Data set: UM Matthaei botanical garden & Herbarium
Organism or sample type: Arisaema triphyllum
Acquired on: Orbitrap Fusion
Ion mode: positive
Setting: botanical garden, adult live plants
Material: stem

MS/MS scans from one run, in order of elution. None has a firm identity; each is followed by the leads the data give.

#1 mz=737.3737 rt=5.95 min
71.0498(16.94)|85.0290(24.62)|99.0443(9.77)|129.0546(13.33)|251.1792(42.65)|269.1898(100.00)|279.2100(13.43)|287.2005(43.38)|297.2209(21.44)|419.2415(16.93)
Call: Candidate ion formulas, none certain: C38H57O14+ 0.56. If right, neutral C38H56O14, [M+H]+. Under C38H57O14+: peaks explained: 419.2415 C24H35O6+, 297.2209 C21H29O+, 287.2005 C19H27O2+, 279.2100 C21H27+, 269.1898 C19H25O+, 251.1792 C19H23+, 129.0546 C6H9O3+, 99.0443 C5H7O2+, 85.0290 C4H5O2+, 71.0498 C4H7O+.

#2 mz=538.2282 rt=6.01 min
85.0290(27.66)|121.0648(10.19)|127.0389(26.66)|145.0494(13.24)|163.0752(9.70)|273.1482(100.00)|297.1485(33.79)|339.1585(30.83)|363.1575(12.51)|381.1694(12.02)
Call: Tentative composition C26H36NO11+. (p = 0.87).
Possible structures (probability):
  Matairesinoside, COc1cc(CC2COC(=O)C2Cc2ccc(OC3OC(CO)C(O)C(O)C3O)c(OC)c2)ccc1O as [M+NH4]+, p=7%
  CCCC(=O)NC1C(OCCc2ccc(OC(C)=O)cc2)OC(COC(C)=O)C(OC(C)=O)C1OC(C)=O as [M+H]+, p=4%
  CCOCC(=O)OCC1OC(Oc2cccc(O)c2C(=O)CCc2ccc(OC)cc2)C(O)C(O)C1O as [M+NH4]+, p=3%
  something else, p=86%
Peak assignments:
  m/z 85.0290 C4H5O2+
  m/z 121.0648 C8H9O+
  m/z 127.0389 C6H7O3+
  m/z 145.0494 C6H9O4+
  m/z 163.0752 C10H11O2+
  m/z 273.1482 C17H21O3+
  m/z 297.1485 C19H21O3+
  m/z 339.1585 C21H23O4+ (C5H13NO7 lost)
  m/z 381.1694 C23H25O5+ (C3H11NO6 lost)

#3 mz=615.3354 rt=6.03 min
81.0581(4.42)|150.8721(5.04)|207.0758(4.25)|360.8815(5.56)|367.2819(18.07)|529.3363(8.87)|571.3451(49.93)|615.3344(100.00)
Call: Likely formula C29H52O12 ([M+Na]+, ion C29H52NaO12+). This scan alone may not settle the call. (p = 0.81).
Peak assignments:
  m/z 367.2819 C20H40NaO4+
  m/z 571.3451 C28H52NaO10+ (CO2 lost)
  m/z 615.3344 C29H52NaO12+ precursor

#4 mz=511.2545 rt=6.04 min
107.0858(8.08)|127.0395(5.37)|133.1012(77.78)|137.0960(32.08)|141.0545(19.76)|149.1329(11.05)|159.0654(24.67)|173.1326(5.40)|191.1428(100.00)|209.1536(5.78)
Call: Tentative composition C26H39O10+. This scan alone may not settle the call. (p = 0.66).
Peak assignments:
  m/z 107.0858 C8H11+
  m/z 127.0395 C6H7O3+
  m/z 133.1012 C10H13+
  m/z 137.0960 C9H13O+
  m/z 141.0545 C7H9O3+
  m/z 149.1329 C11H17+
  m/z 159.0654 C7H11O4+
  m/z 173.1326 C13H17+
  m/z 191.1428 C13H19O+
  m/z 209.1536 C13H21O2+

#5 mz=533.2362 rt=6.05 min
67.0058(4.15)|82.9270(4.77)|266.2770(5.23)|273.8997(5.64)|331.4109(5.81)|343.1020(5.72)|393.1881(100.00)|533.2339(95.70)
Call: Tentative composition C26H38NaO10+. This scan alone may not settle the call. (p = 0.65).
Peak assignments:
  m/z 343.1020 C15H19O9+ (C11H19NaO lost)
  m/z 393.1881 C19H30NaO7+ (C7H8O3 lost)
  m/z 533.2339 C26H38NaO10+ precursor

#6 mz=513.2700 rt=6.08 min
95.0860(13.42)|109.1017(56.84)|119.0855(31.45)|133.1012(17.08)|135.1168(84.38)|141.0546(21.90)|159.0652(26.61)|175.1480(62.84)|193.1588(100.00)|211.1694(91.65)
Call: Tentative composition C26H41O10+. This scan alone may not settle the call. (p = 0.85).
Peak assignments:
  m/z 95.0860 C7H11+
  m/z 109.1017 C8H13+
  m/z 119.0855 C9H11+
  m/z 133.1012 C10H13+
  m/z 135.1168 C10H15+
  m/z 141.0546 C7H9O3+
  m/z 159.0652 C7H11O4+
  m/z 175.1480 C13H19+
  m/z 193.1588 C13H21O+
  m/z 211.1694 C13H23O2+

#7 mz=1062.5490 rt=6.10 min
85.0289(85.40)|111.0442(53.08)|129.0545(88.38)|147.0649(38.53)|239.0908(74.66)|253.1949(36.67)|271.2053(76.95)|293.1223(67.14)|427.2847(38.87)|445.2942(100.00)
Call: Likely formula C51H80O22 ([M+NH4]+, ion C51H84NO22+). (p = 0.83).
Possible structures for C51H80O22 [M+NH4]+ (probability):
  CC1CCC2(OC1)OC1CC3C4CC=C5CC(OC6OC(CO)C(OC7OC(C)C(OC8OC(C)C(O)C(O)C8O)C(O)C7O)C(O)C6OC6OC(C)C(O)C(O)C6O)CCC5(C)C4C(O)C(=O)C3(C)C1C2C, p=9%
  CC1CCC2(OC1)OC1CC3C4CC=C5CC(OC6OC(CO)C(OC7OC(C)C(OC8OC(C)C(O)C(O)C8O)C(O)C7O)C(O)C6OC6OC(C(=O)O)C(O)C(O)C6O)CCC5(C)C4CCC3(C)C1C2C (in silico), p=5%
  something else, p=86%
Peak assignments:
  m/z 85.0289 C4H5O2+
  m/z 111.0442 C6H7O2+
  m/z 129.0545 C6H9O3+
  m/z 147.0649 C6H11O4+
  m/z 239.0908 C12H15O5+
  m/z 253.1949 C19H25+
  m/z 271.2053 C19H27O+
  m/z 293.1223 C12H21O8+
  m/z 427.2847 C27H39O4+
  m/z 445.2942 C27H41O5+

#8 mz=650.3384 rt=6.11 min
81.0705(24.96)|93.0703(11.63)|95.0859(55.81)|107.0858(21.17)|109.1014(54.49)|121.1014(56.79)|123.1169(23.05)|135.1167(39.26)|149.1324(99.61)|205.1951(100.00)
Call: Likely formula C30H48O14 ([M+NH4]+, ion C30H52NO14+). (p = 0.88).
Peak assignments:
  m/z 81.0705 C6H9+
  m/z 93.0703 C7H9+
  m/z 95.0859 C7H11+
  m/z 107.0858 C8H11+
  m/z 109.1014 C8H13+
  m/z 121.1014 C9H13+
  m/z 123.1169 C9H15+
  m/z 135.1167 C10H15+
  m/z 149.1324 C11H17+
  m/z 205.1951 C15H25+

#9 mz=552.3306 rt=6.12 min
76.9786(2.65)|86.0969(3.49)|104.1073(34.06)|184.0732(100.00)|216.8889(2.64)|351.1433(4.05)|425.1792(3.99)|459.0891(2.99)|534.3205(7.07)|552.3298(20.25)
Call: A weak lead: LPC 18:2;O2, C26H50NO9P, [M+H]+. (p = 0.89).
Peak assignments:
  m/z 104.1073 C5H14NO+
  m/z 184.0732 C5H15NO4P+
  m/z 534.3205 C26H49NO8P+ (H2O lost)
  m/z 552.3298 C26H51NO9P+ precursor

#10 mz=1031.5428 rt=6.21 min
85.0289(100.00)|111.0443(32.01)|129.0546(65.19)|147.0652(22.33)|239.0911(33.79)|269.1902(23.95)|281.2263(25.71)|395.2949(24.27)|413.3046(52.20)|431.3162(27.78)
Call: Tentatively CC1CCC2(OC1)OC1CC3C4CC=C5CC(OC6OC(CO)C(O)C(O)C6OC6OC(C)C(OC7OC(C)C(OC8OC(C)C(O)C(O)C8O)C(O)C7O)C(O)C6O)CCC5(C)C4CCC3(C)C1(O)C2C or a related isomer (C51H82O21, [M+H]+). Likely class: Steroids and steroid derivatives. (p = 0.51).
Possible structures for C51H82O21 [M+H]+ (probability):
  Chonglou Saponin VII, CC1CCC2(OC1)OC1CC3C4CC=C5CC(OC6OC(CO)C(OC7OC(C)C(OC8OC(C)C(O)C(O)C8O)C(O)C7O)C(O)C6OC6OC(C)C(O)C(O)C6O)CCC5(C)C4CCC3(C)C1(O)C2C, p=20%
  CC1CCC2(OC1)OC1CC3C4CC=C5CC(OC6OC(CO)C(OC7OC(C)C(O)C(O)C7O)C(O)C6OC6OC(C)C(OC7OC(C)C(O)C(O)C7O)C(O)C6O)CCC5(C)C4CCC3(C)C1(O)C2C, p=10%
  CC1CCC2(OC1)OC1CC3C4CC=C5CC(OC6OC(CO)C(O)C(O)C6OC6OC(C)C(OC7OC(C)C(OC8OC(C)C(O)C(O)C8O)C(O)C7O)C(O)C6O)CCC5(C)C4CC(C)C3C1(O)C2C, p=7%
  CC1CCC2(OC1)OC1CC3C4CC=C5CC(OC6OC(CO)C(O)C(O)C6OC6OC(C)C(OC7OC(C)C(OC8OC(C)C(O)C(O)C8O)C(O)C7O)C(O)C6O)CCC5(C)C4CCC3(C)C1(O)C2C, p=5%
  CC(CO)CCC(=O)C(C)C1C(=O)CC2C3CC=C4CC(OC5OC(CO)C(OC6OC(C)C(OC7OC(C)C(O)C(O)C7O)C(O)C6O)C(O)C5OC5OC(C)C(O)C(O)C5O)CCC4(C)C3CCC21C, p=4%
  something else, p=54%
Peak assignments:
  m/z 85.0289 C4H5O2+
  m/z 111.0443 C6H7O2+
  m/z 129.0546 C6H9O3+
  m/z 147.0652 C6H11O4+
  m/z 239.0911 C12H15O5+
  m/z 269.1902 C19H25O+
  m/z 281.2263 C21H29+
  m/z 395.2949 C27H39O2+
  m/z 413.3046 C27H41O3+
  m/z 431.3162 C27H43O4+

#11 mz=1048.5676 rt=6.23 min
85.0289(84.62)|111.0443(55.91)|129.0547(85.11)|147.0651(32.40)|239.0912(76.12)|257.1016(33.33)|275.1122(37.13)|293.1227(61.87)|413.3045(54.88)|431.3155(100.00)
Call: [M+NH4]+ of C51H82O21; probably Chonglou Saponin VII, CC1CCC2(OC1)OC1CC3C4CC=C5CC(OC6OC(CO)C(OC7OC(C)C(OC8OC(C)C(O)C(O)C8O)C(O)C7O)C(O)C6OC6OC(C)C(O)C(O)C6O)CCC5(C)C4CCC3(C)C1(O)C2C or a near isomer. (p = 0.83).
Peak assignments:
  m/z 85.0289 C4H5O2+
  m/z 111.0443 C6H7O2+
  m/z 129.0547 C6H9O3+
  m/z 147.0651 C6H11O4+
  m/z 239.0912 C12H15O5+
  m/z 257.1016 C12H17O6+
  m/z 275.1122 C12H19O7+
  m/z 293.1227 C12H21O8+
  m/z 413.3045 C27H41O3+
  m/z 431.3155 C27H43O4+

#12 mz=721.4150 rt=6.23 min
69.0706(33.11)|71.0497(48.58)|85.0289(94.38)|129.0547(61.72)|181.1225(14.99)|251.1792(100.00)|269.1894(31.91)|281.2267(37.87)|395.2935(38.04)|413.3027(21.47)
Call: Tentative composition C39H61O12+. (p = 0.65).
Peak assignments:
  m/z 69.0706 C5H9+
  m/z 71.0497 C4H7O+
  m/z 85.0289 C4H5O2+
  m/z 129.0547 C6H9O3+
  m/z 181.1225 C11H17O2+
  m/z 251.1792 C19H23+
  m/z 269.1894 C19H25O+
  m/z 281.2267 C21H29+
  m/z 395.2935 C27H39O2+

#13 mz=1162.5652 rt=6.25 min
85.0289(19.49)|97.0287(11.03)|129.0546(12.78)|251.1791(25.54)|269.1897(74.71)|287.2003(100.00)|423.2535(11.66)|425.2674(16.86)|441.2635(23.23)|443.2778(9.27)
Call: Fragments with one fitting formula: 129.0546 C6H9O3+, 97.0287 C5H5O2+, 85.0289 C4H5O2+.

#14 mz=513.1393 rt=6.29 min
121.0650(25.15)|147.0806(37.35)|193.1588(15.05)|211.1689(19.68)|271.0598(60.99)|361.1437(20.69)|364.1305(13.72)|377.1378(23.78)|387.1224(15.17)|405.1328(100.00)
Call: Tentative composition C26H25O11+. (p = 0.66).
Peak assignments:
  m/z 121.0650 C8H9O+
  m/z 147.0806 C10H11O+
  m/z 271.0598 C15H11O5+
  m/z 361.1437 C23H21O4+ (C3H4O7 lost)
  m/z 364.1305 C22H20O5+•
  m/z 377.1378 C23H21O5+ (C3H4O6 lost)
  m/z 387.1224 C24H19O5+ (C2H6O6 lost)
  m/z 405.1328 C24H21O6+ (C2H4O5 lost)

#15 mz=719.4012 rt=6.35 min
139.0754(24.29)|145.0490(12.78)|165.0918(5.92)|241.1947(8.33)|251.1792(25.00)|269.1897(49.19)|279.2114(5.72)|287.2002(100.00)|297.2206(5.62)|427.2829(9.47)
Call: Fragments with one fitting formula: 139.0754 C8H11O2+.

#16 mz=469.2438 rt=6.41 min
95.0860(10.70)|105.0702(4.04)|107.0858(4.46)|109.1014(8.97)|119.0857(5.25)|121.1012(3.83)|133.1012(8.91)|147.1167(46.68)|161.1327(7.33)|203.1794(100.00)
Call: Tentative composition C24H37O9+. (p = 0.53).
Peak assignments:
  m/z 95.0860 C7H11+
  m/z 105.0702 C8H9+
  m/z 107.0858 C8H11+
  m/z 109.1014 C8H13+
  m/z 119.0857 C9H11+
  m/z 133.1012 C10H13+
  m/z 147.1167 C11H15+
  m/z 161.1327 C12H17+
  m/z 203.1794 C15H23+

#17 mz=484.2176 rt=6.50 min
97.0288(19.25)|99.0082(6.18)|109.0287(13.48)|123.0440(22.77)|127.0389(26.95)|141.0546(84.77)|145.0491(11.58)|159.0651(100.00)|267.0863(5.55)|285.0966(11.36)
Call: Tentative composition C23H34NO10+. (p = 0.69).
Peak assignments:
  m/z 97.0288 C5H5O2+
  m/z 99.0082 C4H3O3+
  m/z 109.0287 C6H5O2+
  m/z 123.0440 C7H7O2+
  m/z 127.0389 C6H7O3+
  m/z 141.0546 C7H9O3+
  m/z 145.0491 C6H9O4+
  m/z 159.0651 C7H11O4+
  m/z 267.0863 C13H15O6+
  m/z 285.0966 C13H17O7+ (C10H17NO3 lost)

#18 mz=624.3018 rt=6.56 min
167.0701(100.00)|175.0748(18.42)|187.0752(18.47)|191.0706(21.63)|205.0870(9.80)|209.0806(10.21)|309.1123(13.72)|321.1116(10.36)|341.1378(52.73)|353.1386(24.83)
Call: Likely formula C31H42O12 ([M+NH4]+, ion C31H46NO12+). (p = 0.89).
Possible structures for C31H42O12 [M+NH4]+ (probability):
  CCCCOCC=Cc1cc(OC)c2c(c1)C(COC1OC(CO)C(O)C(O)C1O)C(c1cc(OC)c(O)c(OC)c1)O2 (in silico), p=12%
  CCCCOCC=Cc1cc(OC)c2c(c1)C(CO)C(c1cc(OC)c(OC3OC(CO)C(O)C(O)C3O)c(OC)c1)O2 (in silico), p=5%
  something else, p=83%
Peak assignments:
  m/z 167.0701 C9H11O3+
  m/z 175.0748 C11H11O2+
  m/z 187.0752 C12H11O2+
  m/z 191.0706 C11H11O3+
  m/z 209.0806 C11H13O4+
  m/z 309.1123 C19H17O4+
  m/z 321.1116 C20H17O4+
  m/z 341.1378 C20H21O5+

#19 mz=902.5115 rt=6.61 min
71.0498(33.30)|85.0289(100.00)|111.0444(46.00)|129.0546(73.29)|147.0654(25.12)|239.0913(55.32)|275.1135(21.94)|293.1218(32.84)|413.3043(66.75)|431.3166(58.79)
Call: Tentatively CC1CCC2(OC1)OC1CC3C4CC=C5CC(OC6OC(CO)C(OC7OC(C)C(O)C(O)C7OC7OC(C)C(O)C(O)C7O)C(O)C6O)CCC5(C)C4CCC3(C)C1(O)C2C or a related isomer (C45H72O17, [M+NH4]+). (p = 0.51).
Peak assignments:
  m/z 71.0498 C4H7O+
  m/z 85.0289 C4H5O2+
  m/z 111.0444 C6H7O2+
  m/z 129.0546 C6H9O3+
  m/z 147.0654 C6H11O4+
  m/z 239.0913 C12H15O5+
  m/z 413.3043 C27H41O3+
  m/z 431.3166 C27H43O4+

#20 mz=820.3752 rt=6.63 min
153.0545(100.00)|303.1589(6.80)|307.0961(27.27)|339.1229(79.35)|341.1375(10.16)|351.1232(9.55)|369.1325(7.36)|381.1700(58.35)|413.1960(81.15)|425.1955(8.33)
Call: Tentative composition C41H58NO16+. (p = 0.56).
Peak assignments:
  m/z 153.0545 C8H9O3+
  m/z 303.1589 C18H23O4+
  m/z 307.0961 C19H15O4+
  m/z 339.1229 C20H19O5+
  m/z 341.1375 C20H21O5+
  m/z 351.1232 C21H19O5+
  m/z 369.1325 C21H21O6+
  m/z 381.1700 C23H25O5+
  m/z 413.1960 C24H29O6+
  m/z 425.1955 C25H29O6+

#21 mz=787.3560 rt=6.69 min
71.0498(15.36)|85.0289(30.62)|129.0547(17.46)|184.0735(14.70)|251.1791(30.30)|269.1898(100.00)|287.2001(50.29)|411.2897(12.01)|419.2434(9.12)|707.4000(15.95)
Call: Likely formula C38H58O15S ([M+H]+, ion C38H59O15S+). Likely class: Steroids and steroid derivatives. (p = 0.85).
Possible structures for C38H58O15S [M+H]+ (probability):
  C=C1CCC2(OC1)OC1CC3C4CC=C5CC(O)CC(OC6OCC(OS(=O)(=O)O)C(O)C6OC6OC(C)C(O)C(O)C6O)C5(C)C4CCC3(C)C1C2C, p=43%
  C=C1COC2(CC1O)OC1CC3C4CC=C5CC(O)CC(OC6OCC(S(=O)(=O)O)C(O)C6OC6OC(C)C(O)C(O)C6O)C5(C)C4CCC3(C)C1C2C, p=3%
  something else, p=54%
Peak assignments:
  m/z 71.0498 C4H7O+
  m/z 85.0289 C4H5O2+
  m/z 129.0547 C6H9O3+
  m/z 184.0735 C9H12O4+•
  m/z 251.1791 C19H23+
  m/z 269.1898 C19H25O+
  m/z 287.2001 C19H27O2+
  m/z 411.2897 C27H39O3+
  m/z 419.2434 C24H35O6+
  m/z 707.4000 C38H59O12+ (SO3 lost)

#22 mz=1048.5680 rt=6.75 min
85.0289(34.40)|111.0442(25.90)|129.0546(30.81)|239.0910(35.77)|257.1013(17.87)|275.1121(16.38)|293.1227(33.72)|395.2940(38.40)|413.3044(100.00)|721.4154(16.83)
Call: [M+NH4]+ of C51H82O21; probably Chonglou Saponin VII, CC1CCC2(OC1)OC1CC3C4CC=C5CC(OC6OC(CO)C(OC7OC(C)C(OC8OC(C)C(O)C(O)C8O)C(O)C7O)C(O)C6OC6OC(C)C(O)C(O)C6O)CCC5(C)C4CCC3(C)C1(O)C2C or a near isomer. (p = 0.81).
Peak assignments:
  m/z 85.0289 C4H5O2+
  m/z 111.0442 C6H7O2+
  m/z 129.0546 C6H9O3+
  m/z 239.0910 C12H15O5+
  m/z 257.1013 C12H17O6+
  m/z 275.1121 C12H19O7+
  m/z 293.1227 C12H21O8+
  m/z 395.2940 C27H39O2+
  m/z 413.3044 C27H41O3+
  m/z 721.4154 C39H61O12+

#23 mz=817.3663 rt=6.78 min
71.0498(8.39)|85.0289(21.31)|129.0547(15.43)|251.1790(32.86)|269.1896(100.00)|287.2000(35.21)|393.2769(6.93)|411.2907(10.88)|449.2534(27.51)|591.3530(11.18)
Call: Fragments with one fitting formula: 129.0547 C6H9O3+, 85.0289 C4H5O2+.

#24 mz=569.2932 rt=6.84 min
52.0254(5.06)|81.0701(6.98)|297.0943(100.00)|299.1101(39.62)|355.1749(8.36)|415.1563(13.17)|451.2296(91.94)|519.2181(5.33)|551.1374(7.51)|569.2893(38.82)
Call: Tentative composition C27H46NaO11+. This scan alone may not settle the call. (p = 0.60).
Peak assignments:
  m/z 81.0701 C6H9+
  m/z 297.0943 C12H18NaO7+
  m/z 299.1101 C12H20NaO7+
  m/z 355.1749 C18H27O7+
  m/z 415.1563 C17H28NaO10+ (C10H18O lost)
  m/z 451.2296 C22H36NaO8+ (C5H10O3 lost)
  m/z 569.2893 C27H46NaO11+ precursor

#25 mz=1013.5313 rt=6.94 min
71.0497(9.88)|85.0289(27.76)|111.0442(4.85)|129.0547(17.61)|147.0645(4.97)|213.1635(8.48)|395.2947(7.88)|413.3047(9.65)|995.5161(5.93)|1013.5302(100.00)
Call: Tentatively CC1CCC2(OC1)OC1CC3C4CC=C5CC(OC6OC(CO)C(O)C(O)C6OC6OC(C)C(OC7OC(C)C(OC8OC(C)C(O)C(O)C8O)C(O)C7O)C(O)C6O)CCC5(C)C4CCC3(C)C1(O)C2C or a related isomer (C51H82O21, [M+H-H2O]+). (p = 0.52).
Peak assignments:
  m/z 71.0497 C4H7O+
  m/z 85.0289 C4H5O2+
  m/z 111.0442 C6H7O2+
  m/z 129.0547 C6H9O3+
  m/z 147.0645 C6H11O4+
  m/z 213.1635 C16H21+
  m/z 395.2947 C27H39O2+
  m/z 413.3047 C27H41O3+
  m/z 1013.5302 C51H81O20+ precursor

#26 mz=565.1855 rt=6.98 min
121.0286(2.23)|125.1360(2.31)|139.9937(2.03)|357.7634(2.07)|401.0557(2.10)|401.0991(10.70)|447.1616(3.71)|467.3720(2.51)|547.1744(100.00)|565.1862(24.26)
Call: Tentative composition C34H29O8+. This scan alone may not settle the call. (p = 0.87).
Possible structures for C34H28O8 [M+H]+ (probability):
  O=C1CC2C3=C(OC(c4ccccc4)CC3=O)C3C(C4C=C5OC(c6ccccc6)CC(=O)C53C3CC(=O)OC43)C2O1, p=12%
  something else, p=88%
Peak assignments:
  m/z 547.1744 C34H27O7+ (H2O lost)
  m/z 565.1862 C34H29O8+ precursor

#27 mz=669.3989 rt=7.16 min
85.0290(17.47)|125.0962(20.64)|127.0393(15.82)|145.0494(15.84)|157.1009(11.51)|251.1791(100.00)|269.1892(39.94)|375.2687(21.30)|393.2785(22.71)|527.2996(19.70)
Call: Tentative composition C39H57O9+. This scan alone may not settle the call. (p = 0.76).
Peak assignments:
  m/z 85.0290 C4H5O2+
  m/z 125.0962 C8H13O+
  m/z 127.0393 C6H7O3+
  m/z 145.0494 C6H9O4+
  m/z 157.1009 C12H13+
  m/z 251.1791 C19H23+
  m/z 269.1892 C19H25O+
  m/z 375.2687 C27H35O+
  m/z 393.2785 C27H37O2+
  m/z 527.2996 C31H43O7+ (C8H14O2 lost)

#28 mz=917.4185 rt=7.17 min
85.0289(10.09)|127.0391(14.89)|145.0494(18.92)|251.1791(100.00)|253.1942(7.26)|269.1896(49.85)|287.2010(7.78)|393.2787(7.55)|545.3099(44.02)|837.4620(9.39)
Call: Fragments with one fitting formula: 145.0494 C6H9O4+, 127.0391 C6H7O3+, 85.0289 C4H5O2+.

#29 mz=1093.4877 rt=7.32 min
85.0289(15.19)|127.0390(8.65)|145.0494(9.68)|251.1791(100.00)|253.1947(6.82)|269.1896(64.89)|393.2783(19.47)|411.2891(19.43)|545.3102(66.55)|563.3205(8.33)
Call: Fragments with one fitting formula: 145.0494 C6H9O4+, 127.0390 C6H7O3+, 85.0289 C4H5O2+.

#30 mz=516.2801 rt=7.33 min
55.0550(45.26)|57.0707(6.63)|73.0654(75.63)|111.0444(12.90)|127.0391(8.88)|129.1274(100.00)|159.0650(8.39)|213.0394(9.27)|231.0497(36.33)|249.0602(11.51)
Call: Tentative composition C25H42NO10+. (p = 0.51).
Peak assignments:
  m/z 55.0550 C4H7+
  m/z 57.0707 C4H9+
  m/z 73.0654 C4H9O+
  m/z 111.0444 C6H7O2+
  m/z 127.0391 C6H7O3+
  m/z 129.1274 C8H17O+
  m/z 159.0650 C7H11O4+
  m/z 213.0394 C9H9O6+
  m/z 231.0497 C9H11O7+
  m/z 249.0602 C9H13O8+
